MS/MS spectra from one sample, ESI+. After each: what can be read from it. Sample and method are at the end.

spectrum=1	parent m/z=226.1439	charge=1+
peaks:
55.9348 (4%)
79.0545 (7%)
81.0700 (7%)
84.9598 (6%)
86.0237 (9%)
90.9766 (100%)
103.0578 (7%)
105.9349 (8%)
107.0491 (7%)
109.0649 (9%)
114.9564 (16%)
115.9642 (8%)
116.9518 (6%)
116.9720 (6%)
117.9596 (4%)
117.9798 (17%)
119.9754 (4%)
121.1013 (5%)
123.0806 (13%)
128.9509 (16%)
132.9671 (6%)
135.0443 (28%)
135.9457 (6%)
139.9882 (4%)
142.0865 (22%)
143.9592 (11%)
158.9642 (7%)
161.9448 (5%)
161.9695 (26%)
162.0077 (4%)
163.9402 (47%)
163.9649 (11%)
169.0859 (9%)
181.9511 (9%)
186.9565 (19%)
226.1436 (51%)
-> Ion formula C12H20NO3+; adduct and structure open. This scan alone may not settle the call. Much of the strong signal is not assigned to this ion. tR 3.2 min.

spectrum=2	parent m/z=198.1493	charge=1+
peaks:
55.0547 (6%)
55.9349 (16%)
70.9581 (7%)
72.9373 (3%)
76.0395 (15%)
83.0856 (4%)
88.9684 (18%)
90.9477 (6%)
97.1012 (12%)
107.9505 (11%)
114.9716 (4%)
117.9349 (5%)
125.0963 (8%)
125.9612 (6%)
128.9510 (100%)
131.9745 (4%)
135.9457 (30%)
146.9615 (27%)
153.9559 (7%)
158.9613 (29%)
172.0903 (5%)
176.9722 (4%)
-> Ion formula probably C11H20NO2+. Another ion of the same compound would help confirm this. Much of the strong signal is not assigned to this ion. tR 3.2 min.

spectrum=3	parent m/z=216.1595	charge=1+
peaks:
51.0085 (6%) H3O3+
69.0702 (14%) C5H9+
80.9481 (47%)
81.0699 (11%) C6H9+
90.9767 (18%)
91.8894 (10%)
93.0531 (8%)
93.0698 (13%) C7H9+
95.0856 (15%) C7H11+
97.0649 (23%) C6H9O+
99.0441 (18%) C5H7O2+
102.0550 (26%) C4H8NO2+
105.0699 (7%) C8H9+
107.0854 (14%) C8H11+
109.1014 (7%) C8H13+
115.0493 (6%)
121.1014 (13%) C9H13+ (loss of C2H9NO3)
128.9510 (30%)
135.1171 (25%) C10H15+ (loss of CH7NO3)
152.1434 (16%) C10H18N+ (loss of CH2O2 + H2O)
153.1277 (14%) C10H17O+ (loss of CH5NO2)
174.9768 (11%)
176.9720 (100%)
181.1225 (13%) C11H17O2+ (loss of H2O + NH3)
189.0875 (13%)
192.9783 (9%)
194.9833 (19%)
198.1493 (74%) C11H20NO2+ (loss of H2O)
200.1286 (25%) C10H18NO3+ (loss of CH4)
201.8737 (8%)
208.8633 (8%)
-> Ion formula C11H22NO3+; adduct and structure open. tR 3.2 min.

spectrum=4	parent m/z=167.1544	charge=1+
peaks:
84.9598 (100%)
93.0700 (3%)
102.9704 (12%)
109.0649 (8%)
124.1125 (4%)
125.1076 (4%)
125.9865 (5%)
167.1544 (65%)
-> Ion formula probably C10H19N2+. This spectrum alone may not be enough to confirm it. Much of the strong signal is not assigned to this ion. tR 3.3 min.

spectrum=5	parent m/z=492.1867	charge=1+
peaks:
85.0285 (4%)
107.0492 (50%) C7H7O+
108.0526 (4%)
133.0650 (100%) C9H9O+
134.0685 (8%)
141.0184 (4%) C6H5O4+
145.0649 (5%) C10H9O+
149.0597 (12%) C9H9O2+
159.0809 (4%)
235.1112 (4%) C17H15O+
245.0960 (8%) C18H13O+
263.1065 (29%) C18H15O2+
264.1100 (6%)
281.1172 (63%) C18H17O3+
282.1203 (14%)
299.1277 (94%) C18H19O4+
300.1311 (17%)
479.7621 (3%)
-> [M+NH4]+ of C24H26O10; a weak lead is Enterolactone 3''-glucuronide, O=C1OCC(Cc2cccc(OC3OC(C(=O)O)C(O)C(O)C3O)c2)C1Cc1cccc(O)c1 or something close to it. Class: Lignan glycosides. tR 3.3 min.
Possible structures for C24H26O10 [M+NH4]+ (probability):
  Enterolactone 3''-glucuronide, O=C1OCC(Cc2cccc(OC3OC(C(=O)O)C(O)C(O)C3O)c2)C1Cc1cccc(O)c1: 0.26
  Enterolactone 3'-glucuronide, O=C1OCC(Cc2cccc(O)c2)C1Cc1cccc(OC2OC(C(=O)O)C(O)C(O)C2O)c1: 0.24
  none of these: 0.50

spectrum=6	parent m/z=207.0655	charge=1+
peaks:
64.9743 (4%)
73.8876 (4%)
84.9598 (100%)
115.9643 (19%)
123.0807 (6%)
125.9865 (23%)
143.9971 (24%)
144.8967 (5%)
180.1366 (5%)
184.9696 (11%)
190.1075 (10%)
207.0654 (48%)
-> Reads as calcium adduct ion (CaC5H15N2O4+). tR 3.3 min.

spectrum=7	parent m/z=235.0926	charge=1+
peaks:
56.0500 (26%) C3H6N+
86.0601 (4%)
86.0965 (5%) C5H12N+
102.0550 (100%) C4H8NO2+ (*CCNCC(=O)O)
103.0584 (4%)
126.1280 (5%)
132.0658 (28%) C5H10NO3+
143.0818 (4%)
160.0604 (35%) C6H10NO4+ (*CCN(CC(=O)O)CC(=O)O)
189.0872 (17%) C7H13N2O4+ (loss of CH2O2)
213.9225 (7%)
217.0820 (14%) C8H13N2O5+ (loss of H2O)
235.0924 (30%) precursor
-> [M+H]+ of C8H14N2O6, probably Ethylenediaminetriacetic acid, O=C(O)CNCCN(CC(=O)O)CC(=O)O. Class: Carboxylic acids and derivatives. tR 3.3 min.
Possible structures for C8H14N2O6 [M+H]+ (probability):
  Ethylenediaminetriacetic acid, O=C(O)CNCCN(CC(=O)O)CC(=O)O: 0.71
  none of these: 0.29

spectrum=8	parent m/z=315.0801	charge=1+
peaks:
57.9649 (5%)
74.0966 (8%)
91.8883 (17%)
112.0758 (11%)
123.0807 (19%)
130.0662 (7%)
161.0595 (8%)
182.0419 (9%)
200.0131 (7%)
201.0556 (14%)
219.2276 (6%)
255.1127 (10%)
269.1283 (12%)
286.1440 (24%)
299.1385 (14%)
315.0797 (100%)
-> Ion formula C10H16N2NaO8+; adduct and structure open. Another ion of the same compound would help confirm this. tR 3.3 min.

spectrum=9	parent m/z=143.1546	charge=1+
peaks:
70.0129 (8%)
71.0494 (8%)
72.0811 (22%) C4H10N+ (loss of C4H9N)
79.0180 (17%)
84.9598 (25%)
85.0285 (5%)
85.0761 (10%) C4H9N2+ (loss of C4H10)
88.0231 (5%)
97.0076 (5%)
98.0601 (6%)
98.0964 (11%) C6H12N+ (loss of C2H7N)
98.9615 (3%)
99.0441 (37%)
100.1121 (51%) C6H14N+ (loss of C2H5N)
102.0131 (5%)
102.9703 (3%)
114.1153 (100%)
114.9564 (4%)
115.1187 (7%)
116.9721 (15%)
117.9798 (4%)
118.9675 (3%)
120.0238 (25%)
121.9663 (5%)
122.0194 (8%)
127.0392 (8%)
143.1545 (13%) precursor
-> Ion C8H19N2+, likely [M+H]+ of C8H18N2; structure open. tR 3.3 min.

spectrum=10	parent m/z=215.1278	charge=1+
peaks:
57.0340 (11%) C3H5O+
58.9114 (4%)
69.0701 (6%) C5H9+
70.0654 (5%)
72.0810 (8%)
76.9742 (5%)
80.9480 (37%)
90.9768 (12%)
95.0855 (6%) C7H11+
97.0649 (38%) C6H9O+
99.0441 (11%) C5H7O2+
99.0802 (7%) C6H11O+
100.1121 (6%)
102.0551 (6%)
115.0753 (6%) C6H11O2+
121.1014 (6%) C9H13+ (loss of C2H6O4)
123.0806 (100%) C8H11O+ (loss of C3H8O3)
124.0841 (15%)
130.1642 (5%)
137.0713 (6%)
161.0475 (8%)
163.1117 (5%)
181.1226 (13%)
198.1127 (6%)
-> Ion C11H19O4+, likely [M+H]+ of C11H18O4; structure open. tR 3.3 min.
Possible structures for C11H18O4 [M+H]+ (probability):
  COC1OC2(C)CC3CCCCC31OO2: 0.13
  none of these: 0.87

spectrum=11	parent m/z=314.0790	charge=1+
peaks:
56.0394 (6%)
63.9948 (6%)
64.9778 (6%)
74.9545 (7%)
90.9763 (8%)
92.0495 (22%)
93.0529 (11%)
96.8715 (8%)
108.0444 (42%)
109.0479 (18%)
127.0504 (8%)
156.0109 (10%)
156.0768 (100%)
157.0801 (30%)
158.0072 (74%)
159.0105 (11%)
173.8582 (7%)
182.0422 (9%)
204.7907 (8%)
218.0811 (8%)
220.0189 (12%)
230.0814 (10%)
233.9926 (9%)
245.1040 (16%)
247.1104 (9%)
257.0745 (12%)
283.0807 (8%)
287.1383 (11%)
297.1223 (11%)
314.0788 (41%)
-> By mass alone: 156.0768 C6H10N3O2+, 127.0504 C5H7N2O2+, 108.0444 C6H6NO+, 92.0495 C6H6N+. tR 3.4 min.

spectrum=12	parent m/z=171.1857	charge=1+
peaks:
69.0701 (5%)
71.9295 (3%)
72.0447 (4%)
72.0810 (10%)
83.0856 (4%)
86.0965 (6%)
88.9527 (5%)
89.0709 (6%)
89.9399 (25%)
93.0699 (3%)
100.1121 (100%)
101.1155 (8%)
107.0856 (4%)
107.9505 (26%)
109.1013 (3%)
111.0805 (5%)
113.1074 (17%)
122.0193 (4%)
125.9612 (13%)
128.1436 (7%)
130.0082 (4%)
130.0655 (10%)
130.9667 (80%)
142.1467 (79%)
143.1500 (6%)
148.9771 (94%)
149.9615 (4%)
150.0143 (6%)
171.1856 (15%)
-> Ion formula C10H23N2+; adduct and structure open. This scan alone may not settle the call. Much of the strong signal is not assigned to this ion. tR 3.4 min.

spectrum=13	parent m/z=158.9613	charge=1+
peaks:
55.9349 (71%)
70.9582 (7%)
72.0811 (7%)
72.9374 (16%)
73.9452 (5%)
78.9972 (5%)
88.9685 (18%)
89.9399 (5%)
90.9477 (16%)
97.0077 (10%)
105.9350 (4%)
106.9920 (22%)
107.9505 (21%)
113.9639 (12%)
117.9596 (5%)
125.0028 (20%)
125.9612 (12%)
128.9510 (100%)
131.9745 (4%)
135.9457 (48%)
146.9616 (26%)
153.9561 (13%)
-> Reads as inorganic or metal-containing ion. tR 3.4 min.

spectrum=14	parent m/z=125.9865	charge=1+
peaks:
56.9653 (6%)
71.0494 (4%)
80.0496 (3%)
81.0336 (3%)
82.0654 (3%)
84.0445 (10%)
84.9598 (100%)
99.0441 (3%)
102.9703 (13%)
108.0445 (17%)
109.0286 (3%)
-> Reads as calcium adduct ion (CaC3H4NO2+). tR 3.4 min.

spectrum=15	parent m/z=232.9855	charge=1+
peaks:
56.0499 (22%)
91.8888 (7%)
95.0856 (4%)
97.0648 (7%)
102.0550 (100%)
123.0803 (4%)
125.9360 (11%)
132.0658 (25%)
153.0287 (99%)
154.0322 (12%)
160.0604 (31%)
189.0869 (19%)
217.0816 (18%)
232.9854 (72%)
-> Losses from the precursor: SO3 to 153.0287. tR 3.5 min.

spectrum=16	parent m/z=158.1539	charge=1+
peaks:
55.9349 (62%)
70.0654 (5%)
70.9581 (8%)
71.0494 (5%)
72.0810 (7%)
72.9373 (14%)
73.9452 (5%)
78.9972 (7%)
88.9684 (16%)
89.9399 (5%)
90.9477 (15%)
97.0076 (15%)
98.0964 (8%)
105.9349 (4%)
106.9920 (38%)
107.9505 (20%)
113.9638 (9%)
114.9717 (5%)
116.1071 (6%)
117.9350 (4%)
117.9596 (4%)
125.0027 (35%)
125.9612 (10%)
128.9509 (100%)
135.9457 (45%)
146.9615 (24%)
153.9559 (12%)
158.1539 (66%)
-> Ion formula probably C9H20NO+. This spectrum alone may not be enough to confirm it. Much of the strong signal is not assigned to this ion. tR 3.5 min.

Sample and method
Sample origin: Homo sapiens
MS platform: Q Exactive
Study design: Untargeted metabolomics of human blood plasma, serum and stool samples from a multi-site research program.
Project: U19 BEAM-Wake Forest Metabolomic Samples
Keywords: Serum, Plasma, Fecal
